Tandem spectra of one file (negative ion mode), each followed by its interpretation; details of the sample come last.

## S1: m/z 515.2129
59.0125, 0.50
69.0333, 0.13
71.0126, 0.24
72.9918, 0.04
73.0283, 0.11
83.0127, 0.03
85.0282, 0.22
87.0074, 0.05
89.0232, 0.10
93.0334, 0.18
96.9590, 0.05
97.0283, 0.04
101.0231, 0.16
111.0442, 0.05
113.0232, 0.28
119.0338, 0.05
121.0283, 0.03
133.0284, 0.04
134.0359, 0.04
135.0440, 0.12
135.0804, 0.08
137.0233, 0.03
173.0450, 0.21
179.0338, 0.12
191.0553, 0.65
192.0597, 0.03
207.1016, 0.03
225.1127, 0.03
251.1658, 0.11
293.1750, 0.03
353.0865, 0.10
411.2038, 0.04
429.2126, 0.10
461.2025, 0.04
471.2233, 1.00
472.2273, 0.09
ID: Losses from the precursor: CO2 to 471.2233, C3H2O3 to 429.2126. CE 27.5.

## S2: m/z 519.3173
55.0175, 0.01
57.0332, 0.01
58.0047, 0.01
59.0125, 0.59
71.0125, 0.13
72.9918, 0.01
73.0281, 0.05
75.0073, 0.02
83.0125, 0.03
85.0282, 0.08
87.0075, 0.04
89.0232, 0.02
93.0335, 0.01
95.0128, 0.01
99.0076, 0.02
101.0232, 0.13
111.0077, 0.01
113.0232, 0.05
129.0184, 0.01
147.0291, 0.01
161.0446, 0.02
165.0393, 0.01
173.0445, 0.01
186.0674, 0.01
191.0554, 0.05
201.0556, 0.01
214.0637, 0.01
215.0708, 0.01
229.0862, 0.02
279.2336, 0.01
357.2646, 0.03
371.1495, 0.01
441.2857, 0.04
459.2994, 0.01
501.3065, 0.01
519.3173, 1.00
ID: Formula candidates: C27H43N4O6- (score 0.09, explains 100%). CE 27.5.

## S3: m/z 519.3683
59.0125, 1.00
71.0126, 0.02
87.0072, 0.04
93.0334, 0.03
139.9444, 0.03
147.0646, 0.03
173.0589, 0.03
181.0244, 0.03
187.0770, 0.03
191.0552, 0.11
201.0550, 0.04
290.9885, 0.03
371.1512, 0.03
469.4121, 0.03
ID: Ion formula probably C31H51O6-. This spectrum alone may not be enough to confirm it. CE 27.5.

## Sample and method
Organism listed for the study: Hydrangea macrophylla
Acquired on: Q Exactive
Study: Reference metabolome of Hydrangea macrophylla, several tissues, redundant spectra removed
